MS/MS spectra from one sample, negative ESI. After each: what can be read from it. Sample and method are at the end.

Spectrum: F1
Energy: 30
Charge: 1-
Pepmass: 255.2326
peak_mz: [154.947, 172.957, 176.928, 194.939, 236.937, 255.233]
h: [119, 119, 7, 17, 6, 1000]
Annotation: Ion formula probably C16H31O2-. Elutes at 14.7 min.

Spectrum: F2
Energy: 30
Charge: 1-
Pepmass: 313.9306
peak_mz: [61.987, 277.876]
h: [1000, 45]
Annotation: Reads as inorganic or metal-containing ion. (p = 0.80). Elutes at 14.7 min.

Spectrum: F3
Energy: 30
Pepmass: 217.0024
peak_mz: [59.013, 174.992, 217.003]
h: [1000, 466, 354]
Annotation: Neutral losses: C2H2O to 174.992. Tentative formulas, best first: C4H11O6P2- 0.21. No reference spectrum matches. Elutes at 14.7 min.

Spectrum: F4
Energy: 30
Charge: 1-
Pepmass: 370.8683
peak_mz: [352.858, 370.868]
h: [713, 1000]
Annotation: Reads as inorganic or metal-containing ion. (p = 0.80). Elutes at 14.7 min.

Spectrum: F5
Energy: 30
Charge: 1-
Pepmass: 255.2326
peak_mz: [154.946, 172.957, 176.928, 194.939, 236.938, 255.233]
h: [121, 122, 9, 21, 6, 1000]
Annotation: Ion formula probably C16H31O2-. Elutes at 14.8 min.

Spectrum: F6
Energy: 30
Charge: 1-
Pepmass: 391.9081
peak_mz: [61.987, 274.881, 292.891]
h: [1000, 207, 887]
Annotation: Reads as inorganic or metal-containing ion. (p = 0.80). Elutes at 14.8 min.

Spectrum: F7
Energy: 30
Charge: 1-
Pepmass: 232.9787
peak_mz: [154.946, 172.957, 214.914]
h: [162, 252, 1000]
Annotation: Reads as inorganic or metal-containing ion. (p = 0.80) The spectrum may be mixed. Elutes at 14.8 min.

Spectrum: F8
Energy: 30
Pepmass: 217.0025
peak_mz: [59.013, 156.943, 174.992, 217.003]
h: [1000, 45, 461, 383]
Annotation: Neutral losses: C2H2O to 174.992. Tentative formulas, best first: C4H11O6P2- 0.26. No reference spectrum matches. Elutes at 14.8 min.

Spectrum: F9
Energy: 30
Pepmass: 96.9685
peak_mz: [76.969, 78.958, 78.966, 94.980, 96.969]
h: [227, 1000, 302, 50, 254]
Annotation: Reads as inorganic or metal-containing ion. (p = 0.80). Elutes at 14.7 min.

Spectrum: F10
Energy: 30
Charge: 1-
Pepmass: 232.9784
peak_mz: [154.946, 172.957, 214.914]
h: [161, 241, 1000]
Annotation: Reads as inorganic or metal-containing ion. (p = 0.80) The spectrum may be mixed. Elutes at 14.7 min.

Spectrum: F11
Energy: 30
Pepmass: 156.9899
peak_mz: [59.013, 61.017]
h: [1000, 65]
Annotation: Neutral losses: H3PO4 to 59.013. No confident formula. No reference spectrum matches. The spectrum may be mixed. Elutes at 14.8 min.

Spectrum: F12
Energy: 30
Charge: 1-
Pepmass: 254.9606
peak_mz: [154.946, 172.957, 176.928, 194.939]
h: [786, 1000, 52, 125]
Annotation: Reads as inorganic or metal-containing ion. (p = 0.80) The spectrum may be mixed. Elutes at 14.8 min.

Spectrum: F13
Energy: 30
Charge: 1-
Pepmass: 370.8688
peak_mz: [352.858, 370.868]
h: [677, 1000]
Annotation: Reads as inorganic or metal-containing ion. (p = 0.80). Elutes at 14.8 min.

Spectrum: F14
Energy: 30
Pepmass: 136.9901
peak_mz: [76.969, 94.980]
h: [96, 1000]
ion: ["CHO2S- loss of C2H4O2", "CH3O3S- loss of C2H2O"]
Annotation: Ion formula probably C3H5O4S-. (p = 0.52). Elutes at 14.7 min.

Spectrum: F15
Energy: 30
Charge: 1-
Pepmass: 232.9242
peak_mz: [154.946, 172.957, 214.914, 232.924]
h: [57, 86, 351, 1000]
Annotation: Reads as inorganic or metal-containing ion. (p = 0.80). Elutes at 14.8 min.

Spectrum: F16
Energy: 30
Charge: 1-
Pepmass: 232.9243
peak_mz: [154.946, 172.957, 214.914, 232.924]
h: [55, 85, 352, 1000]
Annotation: Reads as inorganic or metal-containing ion. (p = 0.80). Elutes at 14.7 min.

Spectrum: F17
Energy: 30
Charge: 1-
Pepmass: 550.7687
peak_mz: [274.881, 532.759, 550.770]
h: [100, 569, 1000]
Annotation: Reads as inorganic or metal-containing ion. (p = 0.65). Elutes at 14.8 min.

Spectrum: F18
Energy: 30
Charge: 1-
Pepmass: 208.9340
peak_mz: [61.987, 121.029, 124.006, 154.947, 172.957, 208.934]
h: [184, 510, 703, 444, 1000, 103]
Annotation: Reads as metal adduct ion. (p = 0.69). Elutes at 14.8 min.

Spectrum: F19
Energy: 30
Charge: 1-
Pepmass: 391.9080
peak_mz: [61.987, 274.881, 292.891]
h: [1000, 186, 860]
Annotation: Reads as inorganic or metal-containing ion. (p = 0.80). Elutes at 14.7 min.

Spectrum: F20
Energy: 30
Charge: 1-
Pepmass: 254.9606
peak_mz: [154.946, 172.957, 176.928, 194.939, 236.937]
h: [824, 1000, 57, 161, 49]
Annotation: Reads as inorganic or metal-containing ion. (p = 0.80) The spectrum may be mixed. Elutes at 14.7 min.

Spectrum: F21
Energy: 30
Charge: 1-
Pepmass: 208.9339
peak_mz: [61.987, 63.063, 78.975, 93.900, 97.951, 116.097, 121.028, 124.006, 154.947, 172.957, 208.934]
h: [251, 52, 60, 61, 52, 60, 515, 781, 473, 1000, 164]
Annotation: Reads as metal adduct ion. (p = 0.69). Elutes at 14.7 min.

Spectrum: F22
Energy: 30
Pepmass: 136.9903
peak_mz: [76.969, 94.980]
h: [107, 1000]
ion: ["CHO2S- loss of C2H4O2", "CH3O3S- loss of C2H2O"]
Annotation: Ion formula probably C3H5O4S-. This scan alone may not settle the call. (p = 0.71). Elutes at 14.8 min.

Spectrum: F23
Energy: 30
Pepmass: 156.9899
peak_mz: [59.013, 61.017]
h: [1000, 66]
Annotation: Neutral losses: H3PO4 to 59.013. No confident formula. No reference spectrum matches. The spectrum may be mixed. Elutes at 14.7 min.

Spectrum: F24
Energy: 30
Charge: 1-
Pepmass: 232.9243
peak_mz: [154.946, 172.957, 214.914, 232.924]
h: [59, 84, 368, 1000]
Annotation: Reads as inorganic or metal-containing ion. (p = 0.80). Elutes at 14.7 min.

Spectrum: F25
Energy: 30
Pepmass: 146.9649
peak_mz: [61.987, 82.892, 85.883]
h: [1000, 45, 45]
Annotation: Reads as inorganic or metal-containing ion. (p = 0.65). Elutes at 14.7 min.

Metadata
Sample origin: Mus musculus
Mass spectrometer: Thermo Q Exactive HF-X Orbitrap
Sample metadata: genotype: hepatic Pptc7 knockout; extract: acetonitrile/methanol/water 4/4/2; material: Liver; method: HILIC negative mode; treatment: fasting 18 h
Title: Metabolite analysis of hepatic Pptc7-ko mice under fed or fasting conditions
